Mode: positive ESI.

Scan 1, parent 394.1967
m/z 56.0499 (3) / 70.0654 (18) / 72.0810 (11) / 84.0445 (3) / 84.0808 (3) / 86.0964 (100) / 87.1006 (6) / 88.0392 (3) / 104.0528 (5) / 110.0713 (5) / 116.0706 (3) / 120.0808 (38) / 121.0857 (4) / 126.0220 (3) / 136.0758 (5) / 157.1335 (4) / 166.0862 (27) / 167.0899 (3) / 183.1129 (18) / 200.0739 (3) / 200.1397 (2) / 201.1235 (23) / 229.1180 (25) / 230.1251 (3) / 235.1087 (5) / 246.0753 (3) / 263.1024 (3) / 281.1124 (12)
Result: Ion C19H28N3O6+, likely [M+H]+ of C19H27N3O6; structure open. Estimated probability 0.98. RT = 2.6 min.
Structure candidates for C19H27N3O6 [M+H]+, most likely first: 0.30 Ile-Asp-Phe, CCC(C)C(N)C(=O)NC(CC(=O)O)C(=O)NC(Cc1ccccc1)C(=O)O | 0.12 Leu-Asp-Phe, CC(C)CC(N)C(=O)NC(CC(=O)O)C(=O)NC(Cc1ccccc1)C(=O)O | 0.58 not listed
Annotated peaks: m/z 70.0654 C4H8N+ | m/z 72.0810 C4H10N+ | m/z 86.0964 C5H12N+ | m/z 110.0713 C5H8N3+ | m/z 120.0808 C8H10N+ | m/z 136.0758 C8H10NO+ | m/z 157.1335 C8H17N2O+ | m/z 166.0862 C9H12NO2+ | m/z 183.1129 C9H15N2O2+ | m/z 201.1235 C9H17N2O3+ | m/z 229.1180 C10H17N2O4+ | m/z 235.1087 C12H15N2O3+ | m/z 281.1124 C13H17N2O5+

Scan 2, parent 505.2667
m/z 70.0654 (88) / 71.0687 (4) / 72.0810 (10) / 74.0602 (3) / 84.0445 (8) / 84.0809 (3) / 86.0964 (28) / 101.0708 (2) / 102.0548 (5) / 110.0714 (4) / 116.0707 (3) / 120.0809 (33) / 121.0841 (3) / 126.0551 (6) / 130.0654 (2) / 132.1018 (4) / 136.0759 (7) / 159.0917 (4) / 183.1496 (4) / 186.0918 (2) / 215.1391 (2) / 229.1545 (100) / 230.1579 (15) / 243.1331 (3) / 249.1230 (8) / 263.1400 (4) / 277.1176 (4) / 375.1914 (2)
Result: Ion C25H37N4O7+, likely [M+H]+ of C25H36N4O7; structure open. Estimated probability 0.81. RT = 2.6 min.
Annotated peaks: m/z 70.0654 C4H8N+ | m/z 72.0810 C4H10N+ | m/z 84.0445 C4H6NO+ | m/z 86.0964 C5H12N+ | m/z 102.0548 C4H8NO2+ | m/z 120.0809 C8H10N+ | m/z 126.0551 C6H8NO2+ | m/z 136.0759 C8H10NO+ | m/z 183.1496 C10H19N2O+ | m/z 229.1545 C11H21N2O3+ | m/z 249.1230 C13H17N2O3+

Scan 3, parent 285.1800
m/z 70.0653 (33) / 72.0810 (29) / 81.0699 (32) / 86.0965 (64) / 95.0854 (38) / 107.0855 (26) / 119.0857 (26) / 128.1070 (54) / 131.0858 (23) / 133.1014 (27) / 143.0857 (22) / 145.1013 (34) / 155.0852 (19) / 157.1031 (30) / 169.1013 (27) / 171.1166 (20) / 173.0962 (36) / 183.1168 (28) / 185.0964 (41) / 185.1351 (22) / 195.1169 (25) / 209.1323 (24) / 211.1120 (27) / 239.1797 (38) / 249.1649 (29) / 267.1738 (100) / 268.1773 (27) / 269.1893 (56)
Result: By mass alone: 133.1014 C10H13+, 119.0857 C9H11+, 107.0855 C8H11+, 95.0854 C7H11+, 86.0965 C5H12N+, 81.0699 C6H9+, 72.0810 C4H10N+, 70.0653 C4H8N+. RT = 2.6 min

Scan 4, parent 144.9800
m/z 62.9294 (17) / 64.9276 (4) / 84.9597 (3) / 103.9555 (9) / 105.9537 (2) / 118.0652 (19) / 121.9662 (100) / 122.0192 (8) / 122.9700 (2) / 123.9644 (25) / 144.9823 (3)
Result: Reads as inorganic or metal-containing ion. Estimated probability 0.80. RT = 2.7 min

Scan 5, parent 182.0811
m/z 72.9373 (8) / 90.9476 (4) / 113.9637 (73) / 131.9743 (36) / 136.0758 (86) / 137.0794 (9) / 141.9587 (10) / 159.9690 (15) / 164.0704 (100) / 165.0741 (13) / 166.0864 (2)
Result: Ion C9H12NO3+, likely [M+H]+ of C9H11NO3; structure open. Estimated probability 0.90. RT = 2.7 min.
Annotated peaks: m/z 136.0758 C8H10NO+ | m/z 164.0704 C9H10NO2+

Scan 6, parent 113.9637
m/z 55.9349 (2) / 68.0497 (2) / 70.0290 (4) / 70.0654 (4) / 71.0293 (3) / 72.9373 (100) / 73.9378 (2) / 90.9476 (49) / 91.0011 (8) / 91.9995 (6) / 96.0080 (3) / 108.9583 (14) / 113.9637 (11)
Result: Reads as iron adduct ion (FeC2H4NO+). Estimated probability 0.97. RT = 2.7 min

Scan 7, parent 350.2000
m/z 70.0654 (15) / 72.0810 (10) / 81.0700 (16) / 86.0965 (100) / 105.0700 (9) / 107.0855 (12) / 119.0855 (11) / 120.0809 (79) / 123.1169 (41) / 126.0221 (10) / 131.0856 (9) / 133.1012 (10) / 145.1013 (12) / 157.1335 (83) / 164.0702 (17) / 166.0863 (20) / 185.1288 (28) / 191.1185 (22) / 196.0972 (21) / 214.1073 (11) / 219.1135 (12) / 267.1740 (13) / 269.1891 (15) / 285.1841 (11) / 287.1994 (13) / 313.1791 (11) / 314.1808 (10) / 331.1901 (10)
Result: By mass alone: 145.1013 C11H13+, 133.1012 C10H13+, 131.0856 C10H11+, 123.1169 C9H15+, 120.0809 C8H10N+, 119.0855 C9H11+, 107.0855 C8H11+, 105.0700 C8H9+, 86.0965 C5H12N+, 81.0700 C6H9+, 72.0810 C4H10N+, 70.0654 C4H8N+. RT = 2.7 min

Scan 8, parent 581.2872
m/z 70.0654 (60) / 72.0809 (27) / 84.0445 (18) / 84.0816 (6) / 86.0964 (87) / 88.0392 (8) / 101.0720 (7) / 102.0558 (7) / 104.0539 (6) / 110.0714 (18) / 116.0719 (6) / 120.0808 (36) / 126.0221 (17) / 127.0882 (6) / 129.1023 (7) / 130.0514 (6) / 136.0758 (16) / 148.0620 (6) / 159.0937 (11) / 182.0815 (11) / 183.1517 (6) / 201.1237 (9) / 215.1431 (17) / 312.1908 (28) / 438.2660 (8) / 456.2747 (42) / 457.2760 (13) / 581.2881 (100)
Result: By mass alone: 120.0808 C8H10N+, 102.0558 C4H8NO2+, 101.0720 C4H9N2O+, 88.0392 C3H6NO2+, 86.0964 C5H12N+, 84.0816 C5H10N+, 84.0445 C4H6NO+, 72.0809 C4H10N+, 70.0654 C4H8N+. RT = 2.7 min

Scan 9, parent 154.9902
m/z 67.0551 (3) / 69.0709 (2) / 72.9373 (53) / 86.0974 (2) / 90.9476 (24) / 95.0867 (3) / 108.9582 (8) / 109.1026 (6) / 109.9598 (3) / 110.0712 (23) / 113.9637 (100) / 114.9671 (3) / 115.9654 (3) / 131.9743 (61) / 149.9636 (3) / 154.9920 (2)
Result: Reads as inorganic or metal-containing ion. Estimated probability 0.80. RT = 2.7 min

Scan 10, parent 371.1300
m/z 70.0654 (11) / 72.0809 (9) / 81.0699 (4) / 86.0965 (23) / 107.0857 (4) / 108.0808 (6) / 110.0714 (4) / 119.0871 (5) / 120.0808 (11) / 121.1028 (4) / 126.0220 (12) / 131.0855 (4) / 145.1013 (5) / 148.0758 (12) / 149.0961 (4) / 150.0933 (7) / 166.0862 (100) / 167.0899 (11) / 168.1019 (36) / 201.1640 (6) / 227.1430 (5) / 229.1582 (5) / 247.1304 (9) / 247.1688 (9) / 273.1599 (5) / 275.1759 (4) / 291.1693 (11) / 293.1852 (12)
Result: By mass alone: 145.1013 C11H13+, 120.0808 C8H10N+, 108.0808 C7H10N+, 86.0965 C5H12N+, 72.0809 C4H10N+, 70.0654 C4H8N+. RT = 2.7 min

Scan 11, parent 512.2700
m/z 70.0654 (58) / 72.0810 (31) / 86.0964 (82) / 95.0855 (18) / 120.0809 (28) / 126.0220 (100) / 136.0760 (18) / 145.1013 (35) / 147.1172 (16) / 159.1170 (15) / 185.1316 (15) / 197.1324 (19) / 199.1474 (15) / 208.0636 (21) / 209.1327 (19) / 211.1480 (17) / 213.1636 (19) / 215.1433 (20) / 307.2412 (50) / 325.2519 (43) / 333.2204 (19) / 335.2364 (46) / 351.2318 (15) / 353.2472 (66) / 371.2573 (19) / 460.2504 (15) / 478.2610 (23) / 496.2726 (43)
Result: Tentative composition C26H42NO7S+. This ion alone may not settle the call. Estimated probability 0.71. RT = 2.7 min.
Annotated peaks: m/z 70.0654 C4H8N+ | m/z 72.0810 C4H10N+ | m/z 86.0964 C5H12N+ | m/z 95.0855 C7H11+ | m/z 120.0809 C8H10N+ | m/z 126.0220 C2H8NO3S+ | m/z 136.0760 C8H10NO+ | m/z 145.1013 C11H13+ | m/z 147.1172 C11H15+ | m/z 159.1170 C12H15+ | m/z 185.1316 C14H17+ | m/z 197.1324 C15H17+ | m/z 199.1474 C15H19+ | m/z 208.0636 C7H14NO4S+ | m/z 209.1327 C16H17+ | m/z 211.1480 C16H19+ | m/z 213.1636 C16H21+ | m/z 215.1433 C15H19O+ | m/z 307.2412 C23H31+ | m/z 325.2519 C23H33O+ | m/z 333.2204 C24H29O+ | m/z 335.2364 C24H31O+ | m/z 351.2318 C24H31O2+ | m/z 353.2472 C24H33O2+ | m/z 371.2573 C24H35O3+

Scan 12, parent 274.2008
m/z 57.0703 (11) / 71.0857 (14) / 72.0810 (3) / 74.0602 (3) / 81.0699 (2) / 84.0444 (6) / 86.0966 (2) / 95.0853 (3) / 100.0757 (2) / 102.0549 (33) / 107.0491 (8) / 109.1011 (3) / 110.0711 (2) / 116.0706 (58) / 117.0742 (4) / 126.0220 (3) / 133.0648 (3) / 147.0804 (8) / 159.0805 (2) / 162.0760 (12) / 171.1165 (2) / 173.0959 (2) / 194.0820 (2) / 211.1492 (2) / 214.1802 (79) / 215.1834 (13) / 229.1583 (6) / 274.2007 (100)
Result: Ion C14H28NO4+, likely [M+H]+ of C14H27NO4; structure open. Estimated probability 0.88. RT = 2.8 min.
Annotated peaks: m/z 57.0703 C4H9+ | m/z 71.0857 C5H11+ | m/z 72.0810 C4H10N+ | m/z 84.0444 C4H6NO+ | m/z 102.0549 C4H8NO2+ | m/z 107.0491 C7H7O+ | m/z 116.0706 C5H10NO2+ | m/z 147.0804 C10H11O+ | m/z 162.0760 C6H12NO4+ | m/z 214.1802 C12H24NO2+ | m/z 274.2007 C14H28NO4+ (precursor)

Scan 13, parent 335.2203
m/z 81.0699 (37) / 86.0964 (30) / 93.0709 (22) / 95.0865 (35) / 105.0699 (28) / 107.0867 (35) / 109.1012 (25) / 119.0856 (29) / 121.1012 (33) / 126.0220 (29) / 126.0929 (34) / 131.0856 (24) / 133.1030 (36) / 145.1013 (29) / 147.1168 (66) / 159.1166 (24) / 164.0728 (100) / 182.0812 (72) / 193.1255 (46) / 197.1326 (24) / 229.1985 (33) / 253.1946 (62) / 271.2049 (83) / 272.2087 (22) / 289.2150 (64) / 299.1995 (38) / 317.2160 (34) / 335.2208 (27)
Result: Losses from the precursor: 2 H2O to 299.1995, CH2O2 to 289.2150, CH2O2 + H2O to 271.2049. By mass alone: 159.1166 C12H15+, 147.1168 C11H15+, 145.1013 C11H13+, 131.0856 C10H11+, 121.1012 C9H13+, 119.0856 C9H11+, 109.1012 C8H13+, 105.0699 C8H9+, 95.0865 C7H11+, 93.0709 C7H9+, 86.0964 C5H12N+, 81.0699 C6H9+. RT = 2.8 min

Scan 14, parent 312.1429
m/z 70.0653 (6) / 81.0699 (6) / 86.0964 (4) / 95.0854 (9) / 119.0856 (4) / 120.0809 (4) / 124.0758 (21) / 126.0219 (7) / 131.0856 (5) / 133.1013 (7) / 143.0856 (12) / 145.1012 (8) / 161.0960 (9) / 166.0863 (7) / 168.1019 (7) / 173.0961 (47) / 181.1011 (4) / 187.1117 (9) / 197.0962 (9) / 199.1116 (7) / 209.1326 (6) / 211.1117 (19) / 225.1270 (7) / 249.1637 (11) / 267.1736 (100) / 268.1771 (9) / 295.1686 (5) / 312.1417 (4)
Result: The ion is C15H22NO6+. This scan alone may not settle the call. Some main peaks are unassigned, so the spectrum may be mixed. RT = 2.8 min

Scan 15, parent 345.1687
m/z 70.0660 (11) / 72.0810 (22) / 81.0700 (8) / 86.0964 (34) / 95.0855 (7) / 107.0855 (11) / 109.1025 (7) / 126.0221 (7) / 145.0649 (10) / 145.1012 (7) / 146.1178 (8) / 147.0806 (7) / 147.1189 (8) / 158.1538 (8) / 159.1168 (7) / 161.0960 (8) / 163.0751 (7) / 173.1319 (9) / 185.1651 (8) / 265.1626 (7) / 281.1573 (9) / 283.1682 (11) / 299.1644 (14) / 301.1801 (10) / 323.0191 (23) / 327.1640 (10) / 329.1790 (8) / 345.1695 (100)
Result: Losses from the precursor: CO2 to 301.1801, CH2O2 to 299.1644. By mass alone: 173.1319 C13H17+, 159.1168 C12H15+, 145.1012 C11H13+, 107.0855 C8H11+, 95.0855 C7H11+, 86.0964 C5H12N+, 81.0700 C6H9+, 72.0810 C4H10N+, 70.0660 C4H8N+. RT = 2.8 min

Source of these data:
Source: Mus musculus
Mass spectrometer: Q Exactive
Study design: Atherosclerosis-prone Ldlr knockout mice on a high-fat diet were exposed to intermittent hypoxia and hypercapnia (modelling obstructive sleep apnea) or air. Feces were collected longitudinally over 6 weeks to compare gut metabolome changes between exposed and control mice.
Method: RPLC positive mode Q Exactive
Material: feces
Time: age 13.5 weeks
Treatment: intermittent hypoxia and hypercapnia
Health: obstructive sleep apnea model
Genotype: Ldlr knockout
Medium: high-fat diet
Title: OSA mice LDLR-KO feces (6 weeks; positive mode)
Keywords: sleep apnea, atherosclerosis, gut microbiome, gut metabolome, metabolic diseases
